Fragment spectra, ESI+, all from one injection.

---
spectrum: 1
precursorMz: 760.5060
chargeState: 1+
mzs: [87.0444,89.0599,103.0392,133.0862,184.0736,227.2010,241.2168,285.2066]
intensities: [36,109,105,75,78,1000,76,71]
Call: [M+NH4]+ of C36H70O15; a weak lead is CCCCCCCCCCCC(=O)OCCOCCOCCOCCOCCOCCOCCOCCOCCOCCOCCOCC(=O)O or something close to it. Class: Carboxylic acids and derivatives. (p = 0.65). Eluted at 632 s.
Ranked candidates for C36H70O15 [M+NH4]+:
- CCCCCCCCCCCC(=O)OCCOCCOCCOCCOCCOCCOCCOCCOCCOCCOCCOCC(=O)O, p=65%
- none of these, p=35%
Annotated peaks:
- 285.2066 C16H29O4+
- 241.2168 C15H29O2+
- 227.2010 C14H27O2+
- 103.0392 C4H7O3+
- 89.0599 C4H9O2+

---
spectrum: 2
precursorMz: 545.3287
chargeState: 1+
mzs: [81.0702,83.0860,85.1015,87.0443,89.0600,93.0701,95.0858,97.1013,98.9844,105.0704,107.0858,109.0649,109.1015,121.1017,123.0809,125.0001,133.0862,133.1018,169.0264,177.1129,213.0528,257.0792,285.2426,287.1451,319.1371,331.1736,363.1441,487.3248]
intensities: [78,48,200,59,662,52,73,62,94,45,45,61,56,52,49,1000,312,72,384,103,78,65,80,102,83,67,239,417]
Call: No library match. No confident formula. Low-mass fragments fit 121.1017 C9H13+, 109.1015 C8H13+, 109.0649 C7H9O+, 97.1013 C7H13+, 95.0858 C7H11+, 93.0701 C7H9+, 89.0600 C4H9O2+, 87.0443 C4H7O2+, 85.1015 C6H13+, 81.0702 C6H9+. Often a marker: 89.0600 (polyethylene glycol unit); isomers are possible. Eluted at 638 s.

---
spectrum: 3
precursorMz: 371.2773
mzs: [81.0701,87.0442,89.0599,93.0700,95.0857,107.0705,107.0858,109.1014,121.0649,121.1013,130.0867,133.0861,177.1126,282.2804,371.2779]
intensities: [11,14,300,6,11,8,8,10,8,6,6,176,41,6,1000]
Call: Likely formula C19H40O5 ([M+Na]+, ion C19H40NaO5+). (p = 0.85). Eluted at 640 s.
Ranked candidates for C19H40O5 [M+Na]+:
- 3-(2-hydroxy-3-tridecoxypropoxy)propane-1,2-diol, CCCCCCCCCCCCCOCC(O)COCC(O)CO, p=18%
- 2-[2-[2-(2-undecoxyethoxy)ethoxy]ethoxy]ethanol, CCCCCCCCCCCOCCOCCOCCOCCO, p=3%
- none of these, p=79%
Annotated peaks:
- 371.2779 C19H40NaO5+ precursor
- 87.0442 C4H7O2+

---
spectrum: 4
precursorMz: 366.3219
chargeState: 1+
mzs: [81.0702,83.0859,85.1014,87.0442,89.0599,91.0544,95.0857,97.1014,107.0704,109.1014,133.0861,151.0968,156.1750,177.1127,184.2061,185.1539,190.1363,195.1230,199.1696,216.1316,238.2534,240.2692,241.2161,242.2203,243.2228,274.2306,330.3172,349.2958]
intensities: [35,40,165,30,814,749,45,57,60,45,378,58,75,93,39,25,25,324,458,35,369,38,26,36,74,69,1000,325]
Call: The ion is C19H44NO5+. Class: Organooxygen compounds. (p = 0.99). Eluted at 641 s.
Annotated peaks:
- 349.2958 C19H41O5+
- 238.2534 C16H32N+
- 199.1696 C12H23O2+
- 195.1230 C8H19O5+
- 156.1750 C10H22N+
- 151.0968 C6H15O4+
- 109.1014 C8H13+
- 107.0704 C4H11O3+
- 97.1014 C7H13+
- 95.0857 C7H11+
- 91.0544 C7H7+
- 85.1014 C6H13+

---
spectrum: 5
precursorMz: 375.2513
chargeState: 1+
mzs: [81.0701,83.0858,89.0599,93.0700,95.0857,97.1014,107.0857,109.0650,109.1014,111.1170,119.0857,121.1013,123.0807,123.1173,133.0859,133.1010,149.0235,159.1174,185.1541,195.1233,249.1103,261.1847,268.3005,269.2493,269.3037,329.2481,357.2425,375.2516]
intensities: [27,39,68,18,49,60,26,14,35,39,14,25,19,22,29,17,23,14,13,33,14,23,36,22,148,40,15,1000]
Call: Likely formula C21H36O4 ([M+Na]+, ion C21H36NaO4+). Class: Phenol ethers. Another ion of the same compound would help confirm this. (p = 0.92). Eluted at 646 s.
Annotated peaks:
- 375.2516 C21H36NaO4+ precursor
- 261.1847 C17H25O2+
- 249.1103 C12H18NaO4+
- 185.1541 C11H21O2+
- 159.1174 C12H15+
- 123.1173 C9H15+
- 123.0807 C8H11O+
- 121.1013 C9H13+
- 119.0857 C9H11+
- 111.1170 C8H15+
- 109.1014 C8H13+
- 109.0650 C7H9O+
- 107.0857 C8H11+
- 97.1014 C7H13+
- 95.0857 C7H11+
- 93.0700 C7H9+
- 83.0858 C6H11+
- 81.0701 C6H9+

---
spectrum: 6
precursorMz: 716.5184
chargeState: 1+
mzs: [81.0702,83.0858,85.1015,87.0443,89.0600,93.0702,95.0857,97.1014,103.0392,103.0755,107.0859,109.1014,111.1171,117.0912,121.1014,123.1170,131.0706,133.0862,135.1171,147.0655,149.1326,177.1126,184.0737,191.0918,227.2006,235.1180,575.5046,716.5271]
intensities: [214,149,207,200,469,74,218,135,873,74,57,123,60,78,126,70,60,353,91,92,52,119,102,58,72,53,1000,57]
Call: Tentative composition C35H74NO13+. This spectrum alone may not be enough to confirm it. (p = 0.54). Eluted at 648 s.
Annotated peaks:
- 235.1180 C10H19O6+
- 227.2006 C14H27O2+
- 191.0918 C8H15O5+
- 184.0737 C9H12O4+•
- 149.1326 C11H17+
- 147.0655 C6H11O4+
- 135.1171 C10H15+
- 131.0706 C6H11O3+
- 123.1170 C9H15+
- 121.1014 C9H13+
- 117.0912 C6H13O2+
- 111.1171 C8H15+
- 109.1014 C8H13+
- 107.0859 C8H11+
- 103.0755 C5H11O2+
- 103.0392 C4H7O3+
- 97.1014 C7H13+
- 95.0857 C7H11+
- 93.0702 C7H9+
- 89.0600 C4H9O2+
- 87.0443 C4H7O2+
- 85.1015 C6H13+
- 83.0858 C6H11+
- 81.0702 C6H9+

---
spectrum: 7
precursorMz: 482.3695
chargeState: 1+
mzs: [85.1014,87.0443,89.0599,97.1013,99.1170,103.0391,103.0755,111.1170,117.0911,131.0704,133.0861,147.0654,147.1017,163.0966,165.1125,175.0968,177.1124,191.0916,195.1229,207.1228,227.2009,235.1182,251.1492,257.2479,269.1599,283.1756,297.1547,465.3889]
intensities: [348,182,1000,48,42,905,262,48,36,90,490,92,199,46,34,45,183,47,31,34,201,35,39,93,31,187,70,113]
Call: Likely formula C24H48O8 ([M+NH4]+, ion C24H52NO8+). (p = 0.81). Eluted at 650 s.
Ranked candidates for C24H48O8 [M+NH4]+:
- 3,6,9,12,15,18-Hexaoxatriacontanoic acid, CCCCCCCCCCCCOCCOCCOCCOCCOCCOCC(=O)O, p=24%
- none of these, p=76%
Annotated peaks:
- 297.1547 C12H25O8+
- 283.1756 C12H27O7+
- 257.2479 C16H33O2+
- 227.2009 C14H27O2+
- 191.0916 C8H15O5+
- 175.0968 C8H15O4+
- 163.0966 C7H15O4+
- 147.1017 C7H15O3+
- 147.0654 C6H11O4+
- 131.0704 C6H11O3+
- 111.1170 C8H15+
- 103.0755 C5H11O2+
- 103.0391 C4H7O3+
- 99.1170 C7H15+
- 97.1013 C7H13+
- 89.0599 C4H9O2+
- 87.0443 C4H7O2+
- 85.1014 C6H13+

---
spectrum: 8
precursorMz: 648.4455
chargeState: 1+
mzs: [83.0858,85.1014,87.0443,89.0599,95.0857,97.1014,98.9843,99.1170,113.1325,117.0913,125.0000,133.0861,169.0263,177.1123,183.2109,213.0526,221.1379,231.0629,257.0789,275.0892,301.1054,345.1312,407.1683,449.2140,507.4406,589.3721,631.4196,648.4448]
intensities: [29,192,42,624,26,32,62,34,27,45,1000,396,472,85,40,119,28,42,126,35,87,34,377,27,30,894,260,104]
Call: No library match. Candidate ion formulas, none certain: C35H63NNaO8+, score 0.37. Neutral losses: NH3 to 631.4196, C3H9N to 589.3721. Low-mass fragments fit 89.0599 C4H9O2+, 85.1014 C6H13+. Often a marker: 89.0599 (polyethylene glycol unit); isomers are possible. Eluted at 660 s.

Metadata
Source given for the study: environmental samples
MS platform: Q Exactive
Sample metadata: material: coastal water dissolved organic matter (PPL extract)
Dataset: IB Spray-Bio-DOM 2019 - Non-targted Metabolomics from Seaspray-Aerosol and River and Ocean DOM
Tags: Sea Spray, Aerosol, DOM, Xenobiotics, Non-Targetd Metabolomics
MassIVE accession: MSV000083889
